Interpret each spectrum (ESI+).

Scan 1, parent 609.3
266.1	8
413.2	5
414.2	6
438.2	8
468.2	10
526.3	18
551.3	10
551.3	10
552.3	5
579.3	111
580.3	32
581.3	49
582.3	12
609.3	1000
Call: Tentative composition C31H46N4NaO7+. Another ion of the same compound would help confirm this. Estimated probability 0.56. RT 3.1 min.

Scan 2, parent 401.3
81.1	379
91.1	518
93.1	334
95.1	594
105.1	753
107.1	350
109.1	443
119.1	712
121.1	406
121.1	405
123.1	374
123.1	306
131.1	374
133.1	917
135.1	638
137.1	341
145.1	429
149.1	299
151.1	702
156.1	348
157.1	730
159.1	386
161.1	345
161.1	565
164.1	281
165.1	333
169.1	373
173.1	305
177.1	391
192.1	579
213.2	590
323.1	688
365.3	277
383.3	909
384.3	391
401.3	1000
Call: Tentative composition C25H37O4+. Estimated probability 0.80. RT 2.8 min.

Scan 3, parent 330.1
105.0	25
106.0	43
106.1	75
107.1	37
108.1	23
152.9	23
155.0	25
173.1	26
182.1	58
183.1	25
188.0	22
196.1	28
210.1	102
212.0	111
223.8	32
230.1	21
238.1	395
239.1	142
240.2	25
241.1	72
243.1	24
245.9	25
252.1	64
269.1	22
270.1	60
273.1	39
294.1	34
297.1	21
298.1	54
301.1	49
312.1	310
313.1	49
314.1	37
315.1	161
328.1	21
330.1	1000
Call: C21H16NO3+; most likely C21H15NO3 as [M+H]+. No structure assigned. Estimated probability 0.88. RT 4.6 min.
Structure candidates for C21H15NO3 [M+H]+, most likely first: Solvent Violet 13, Cc1ccc(Nc2ccc(O)c3c2C(=O)c2ccccc2C3=O)cc1, p=0.46; none of these, p=0.54

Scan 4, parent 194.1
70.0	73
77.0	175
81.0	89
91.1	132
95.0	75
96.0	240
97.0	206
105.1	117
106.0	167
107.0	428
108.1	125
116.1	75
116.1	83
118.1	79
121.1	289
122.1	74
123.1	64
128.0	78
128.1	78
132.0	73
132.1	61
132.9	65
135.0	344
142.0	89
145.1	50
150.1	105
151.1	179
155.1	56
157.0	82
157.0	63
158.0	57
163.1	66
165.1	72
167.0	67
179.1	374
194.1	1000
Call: Tentative composition C10H12NO3+. A better scan would help confirm this. Estimated probability 0.64. RT 2.3 min.

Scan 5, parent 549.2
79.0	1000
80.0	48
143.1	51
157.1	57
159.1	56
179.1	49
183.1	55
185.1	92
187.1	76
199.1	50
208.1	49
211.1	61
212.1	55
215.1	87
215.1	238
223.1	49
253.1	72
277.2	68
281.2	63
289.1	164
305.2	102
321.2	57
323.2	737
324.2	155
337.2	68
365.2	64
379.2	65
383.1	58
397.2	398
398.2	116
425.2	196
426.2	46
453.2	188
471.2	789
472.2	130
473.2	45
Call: Tentative composition C29H34NaO9+. Another ion of the same compound would help confirm this. Estimated probability 0.87. RT 3.4 min.

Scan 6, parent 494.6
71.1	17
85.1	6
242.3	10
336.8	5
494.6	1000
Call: Composition C34H72N+; not identified further. RT 5.2 min.

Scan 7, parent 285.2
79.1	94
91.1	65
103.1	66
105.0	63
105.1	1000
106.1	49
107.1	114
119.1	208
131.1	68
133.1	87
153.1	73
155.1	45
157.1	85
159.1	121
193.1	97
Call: Tentative composition C19H25O2+. Estimated probability 0.66. RT 2.7 min.

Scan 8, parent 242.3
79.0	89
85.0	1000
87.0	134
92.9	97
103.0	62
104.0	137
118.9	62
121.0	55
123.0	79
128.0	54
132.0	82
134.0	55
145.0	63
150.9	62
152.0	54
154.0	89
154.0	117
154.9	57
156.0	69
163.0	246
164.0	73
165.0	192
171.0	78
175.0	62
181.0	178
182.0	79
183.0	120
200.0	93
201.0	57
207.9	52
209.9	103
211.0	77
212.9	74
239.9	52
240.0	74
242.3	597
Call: Tentative composition C16H36N+. A better scan would help confirm this. RT 7.8 min.

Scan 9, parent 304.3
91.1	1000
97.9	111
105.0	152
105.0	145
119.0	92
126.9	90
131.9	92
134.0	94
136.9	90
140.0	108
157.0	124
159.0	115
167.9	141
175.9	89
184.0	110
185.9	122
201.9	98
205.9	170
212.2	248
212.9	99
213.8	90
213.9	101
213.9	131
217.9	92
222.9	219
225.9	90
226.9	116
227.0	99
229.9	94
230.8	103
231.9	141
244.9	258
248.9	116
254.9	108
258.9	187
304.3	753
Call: Tentatively Benzododecinium, CCCCCCCCCCCC[N+](C)(C)Cc1ccccc1 or a related isomer (C21H38N, [M]+). RT 7.8 min.

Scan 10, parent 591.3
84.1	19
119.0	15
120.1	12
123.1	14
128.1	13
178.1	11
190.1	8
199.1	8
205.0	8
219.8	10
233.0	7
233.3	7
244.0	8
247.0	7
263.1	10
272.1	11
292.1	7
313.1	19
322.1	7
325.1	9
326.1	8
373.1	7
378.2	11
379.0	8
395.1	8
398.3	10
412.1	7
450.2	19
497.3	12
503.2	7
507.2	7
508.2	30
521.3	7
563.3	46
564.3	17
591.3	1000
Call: C31H44N4NaO6+; most likely C31H44N4O6 as [M+Na]+. No structure assigned. Class: Carboxylic acids and derivatives. Another ion of the same compound would help confirm this. Estimated probability 0.83. RT 3.6 min.

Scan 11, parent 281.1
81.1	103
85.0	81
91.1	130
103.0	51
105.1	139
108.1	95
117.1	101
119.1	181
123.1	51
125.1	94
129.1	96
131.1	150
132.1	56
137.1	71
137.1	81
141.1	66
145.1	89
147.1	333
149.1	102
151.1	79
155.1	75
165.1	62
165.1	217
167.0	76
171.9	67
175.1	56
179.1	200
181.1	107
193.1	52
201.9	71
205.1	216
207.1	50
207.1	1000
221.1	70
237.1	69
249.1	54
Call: Tentative composition C15H21O5+. Estimated probability 0.57. RT 3.2 min.

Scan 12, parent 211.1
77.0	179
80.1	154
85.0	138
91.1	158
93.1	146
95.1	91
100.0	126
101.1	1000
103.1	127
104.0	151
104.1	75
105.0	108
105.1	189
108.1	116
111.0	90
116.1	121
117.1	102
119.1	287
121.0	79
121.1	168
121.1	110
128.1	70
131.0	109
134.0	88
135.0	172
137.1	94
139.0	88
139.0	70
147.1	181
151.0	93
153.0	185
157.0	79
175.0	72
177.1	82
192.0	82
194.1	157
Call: Composition C11H15O4+; not identified further. Estimated probability 0.97. RT 2.2 min.
Structure candidates for C11H16O5 [M+H-H2O]+, most likely first: CC1=CC(=O)OC(C)(CC(C)(O)C(=O)O)C1, p=0.30; none of these, p=0.70

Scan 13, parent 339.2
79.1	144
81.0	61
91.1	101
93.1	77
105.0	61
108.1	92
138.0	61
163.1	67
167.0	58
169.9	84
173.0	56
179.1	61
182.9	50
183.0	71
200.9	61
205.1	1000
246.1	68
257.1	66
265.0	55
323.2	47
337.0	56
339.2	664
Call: Tentative composition C22H27O3+. A better scan would help confirm this. RT 4.2 min.

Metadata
Acquired on: Maxis II HD Bruker q-TOF
Run type: standard
Study: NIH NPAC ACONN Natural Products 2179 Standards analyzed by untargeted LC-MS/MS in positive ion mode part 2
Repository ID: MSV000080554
